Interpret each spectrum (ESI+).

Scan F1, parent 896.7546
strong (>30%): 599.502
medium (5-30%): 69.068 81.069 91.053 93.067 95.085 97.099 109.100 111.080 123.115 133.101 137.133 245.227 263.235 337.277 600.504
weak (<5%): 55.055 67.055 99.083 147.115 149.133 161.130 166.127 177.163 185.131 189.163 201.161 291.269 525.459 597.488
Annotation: Fragments with one fitting formula: 133.101 C10H13+, 95.085 C7H11+, 81.069 C6H9+. No formula scored well. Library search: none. Eluted at 725 s.

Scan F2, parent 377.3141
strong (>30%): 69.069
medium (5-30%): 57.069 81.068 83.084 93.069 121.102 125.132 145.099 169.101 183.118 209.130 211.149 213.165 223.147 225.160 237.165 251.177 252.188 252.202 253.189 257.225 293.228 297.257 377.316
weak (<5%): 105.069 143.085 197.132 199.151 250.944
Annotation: Fragments with one fitting formula: 169.101 C13H13+, 125.132 C9H17+, 121.102 C9H13+, 69.069 C5H9+. Formula candidates: C23H41N2O2+ (score 0.15, explains 40%). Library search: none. Eluted at 732 s.

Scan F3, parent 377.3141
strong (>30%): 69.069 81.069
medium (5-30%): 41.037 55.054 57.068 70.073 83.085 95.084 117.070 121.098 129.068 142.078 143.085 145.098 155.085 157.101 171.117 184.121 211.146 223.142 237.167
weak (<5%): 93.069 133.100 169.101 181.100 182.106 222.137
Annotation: Fragments with one fitting formula: 171.117 C13H15+, 157.101 C12H13+, 155.085 C12H11+, 143.085 C11H11+, 117.070 C9H9+, 83.085 C6H11+, 81.069 C6H9+, 55.054 C4H7+. No formula scored well. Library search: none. Eluted at 734 s.

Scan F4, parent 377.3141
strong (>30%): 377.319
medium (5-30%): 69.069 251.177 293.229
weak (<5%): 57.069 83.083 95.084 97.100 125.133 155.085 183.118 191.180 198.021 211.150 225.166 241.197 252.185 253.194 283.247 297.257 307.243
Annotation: Fragments with one fitting formula: 155.085 C12H11+, 125.133 C9H17+, 69.069 C5H9+, 57.069 C4H9+. No formula scored well. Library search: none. Eluted at 736 s.

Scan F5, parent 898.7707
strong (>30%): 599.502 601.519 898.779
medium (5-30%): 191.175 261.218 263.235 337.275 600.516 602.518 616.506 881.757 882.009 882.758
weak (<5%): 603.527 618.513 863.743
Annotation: Best ion formula, uncertain: C57H102NO6+. Eluted at 736 s.

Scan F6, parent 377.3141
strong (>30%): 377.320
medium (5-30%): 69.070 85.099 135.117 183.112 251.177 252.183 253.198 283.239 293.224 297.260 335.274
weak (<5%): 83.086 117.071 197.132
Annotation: Fragments with one fitting formula: 135.117 C10H15+, 117.071 C9H9+, 83.086 C6H11+, 69.070 C5H9+. No formula scored well. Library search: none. Eluted at 727 s.

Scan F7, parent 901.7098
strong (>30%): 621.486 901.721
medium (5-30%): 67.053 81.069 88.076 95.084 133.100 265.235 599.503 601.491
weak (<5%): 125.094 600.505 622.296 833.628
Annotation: Fragments with one fitting formula: 88.076 C4H10NO+, 81.069 C6H9+, 67.053 C5H7+. No formula scored well. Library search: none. Eluted at 726 s.

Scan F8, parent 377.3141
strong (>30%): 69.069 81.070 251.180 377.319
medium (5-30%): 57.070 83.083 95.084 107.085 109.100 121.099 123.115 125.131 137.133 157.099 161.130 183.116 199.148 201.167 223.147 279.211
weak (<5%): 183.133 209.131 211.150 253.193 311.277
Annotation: Fragments with one fitting formula: 137.133 C10H17+, 107.085 C8H11+, 81.070 C6H9+, 69.069 C5H9+, 57.070 C4H9+. Formula candidates: C23H41N2O2+ (score 0.22, explains 49%). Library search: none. Eluted at 727 s.

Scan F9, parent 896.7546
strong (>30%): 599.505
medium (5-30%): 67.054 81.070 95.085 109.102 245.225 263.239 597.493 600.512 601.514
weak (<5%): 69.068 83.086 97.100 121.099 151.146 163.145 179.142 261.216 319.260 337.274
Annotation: Fragments with one fitting formula: 81.070 C6H9+, 67.054 C5H7+. No formula scored well. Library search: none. Eluted at 728 s.

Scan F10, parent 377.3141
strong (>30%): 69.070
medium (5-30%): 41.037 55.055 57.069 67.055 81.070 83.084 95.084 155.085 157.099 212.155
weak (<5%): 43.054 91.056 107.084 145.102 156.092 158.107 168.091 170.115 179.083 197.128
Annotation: Fragments with one fitting formula: 155.085 C12H11+, 81.070 C6H9+, 69.070 C5H9+, 67.055 C5H7+, 55.055 C4H7+. Formula candidates: C23H41N2O2+ (score 0.20, explains 51%). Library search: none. Eluted at 736 s.

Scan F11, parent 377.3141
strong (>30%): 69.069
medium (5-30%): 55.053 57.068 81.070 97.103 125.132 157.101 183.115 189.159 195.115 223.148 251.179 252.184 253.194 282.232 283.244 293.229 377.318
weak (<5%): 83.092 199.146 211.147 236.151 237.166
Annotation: Fragments with one fitting formula: 157.101 C12H13+, 125.132 C9H17+, 81.070 C6H9+, 69.069 C5H9+. Formula candidates: C23H41N2O2+ (score 0.24, explains 45%). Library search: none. Eluted at 736 s.

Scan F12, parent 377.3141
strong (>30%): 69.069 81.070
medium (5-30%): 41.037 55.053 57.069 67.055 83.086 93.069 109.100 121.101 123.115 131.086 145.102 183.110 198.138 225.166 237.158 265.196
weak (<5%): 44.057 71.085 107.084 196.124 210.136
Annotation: Fragments with one fitting formula: 131.086 C10H11+, 121.101 C9H13+, 109.100 C8H13+, 93.069 C7H9+, 83.086 C6H11+, 81.070 C6H9+, 69.069 C5H9+, 67.055 C5H7+, 57.069 C4H9+. Formula candidates: C23H41N2O2+ (score 0.29, explains 67%). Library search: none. Eluted at 727 s.

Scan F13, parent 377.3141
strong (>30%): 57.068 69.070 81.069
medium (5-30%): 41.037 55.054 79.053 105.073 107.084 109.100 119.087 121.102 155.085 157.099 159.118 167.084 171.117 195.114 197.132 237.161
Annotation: Fragments with one fitting formula: 171.117 C13H15+, 159.118 C12H15+, 155.085 C12H11+, 121.102 C9H13+, 81.069 C6H9+, 69.070 C5H9+, 55.054 C4H7+, 41.037 C3H5+. No formula scored well. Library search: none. Eluted at 732 s.

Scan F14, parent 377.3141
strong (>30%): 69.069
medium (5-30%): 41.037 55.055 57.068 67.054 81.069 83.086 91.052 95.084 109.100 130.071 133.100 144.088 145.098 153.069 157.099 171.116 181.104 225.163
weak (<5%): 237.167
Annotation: Fragments with one fitting formula: 83.086 C6H11+, 81.069 C6H9+, 69.069 C5H9+, 67.054 C5H7+, 55.055 C4H7+. Formula candidates: C23H41N2O2+ (score 0.21, explains 55%). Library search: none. Eluted at 724 s.

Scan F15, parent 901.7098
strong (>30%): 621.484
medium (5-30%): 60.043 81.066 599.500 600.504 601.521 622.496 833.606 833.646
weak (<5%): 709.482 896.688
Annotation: Losses from the precursor: C5H8 to 833.646. Fragments with one fitting formula: 60.043 C2H6NO+. No formula scored well. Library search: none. Eluted at 729 s.

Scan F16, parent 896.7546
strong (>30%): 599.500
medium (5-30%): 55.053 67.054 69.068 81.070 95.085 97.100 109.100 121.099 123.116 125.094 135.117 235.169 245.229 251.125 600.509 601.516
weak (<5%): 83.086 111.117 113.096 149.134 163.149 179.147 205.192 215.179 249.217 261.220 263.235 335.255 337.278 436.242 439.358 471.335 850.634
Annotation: Fragments with one fitting formula: 135.117 C10H15+, 81.070 C6H9+, 67.054 C5H7+, 55.053 C4H7+. No formula scored well. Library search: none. Eluted at 729 s.

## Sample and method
Organism: Penicillium atrosanguineum
Acquired on: 6545 Q-TOF LC/MS
Preparation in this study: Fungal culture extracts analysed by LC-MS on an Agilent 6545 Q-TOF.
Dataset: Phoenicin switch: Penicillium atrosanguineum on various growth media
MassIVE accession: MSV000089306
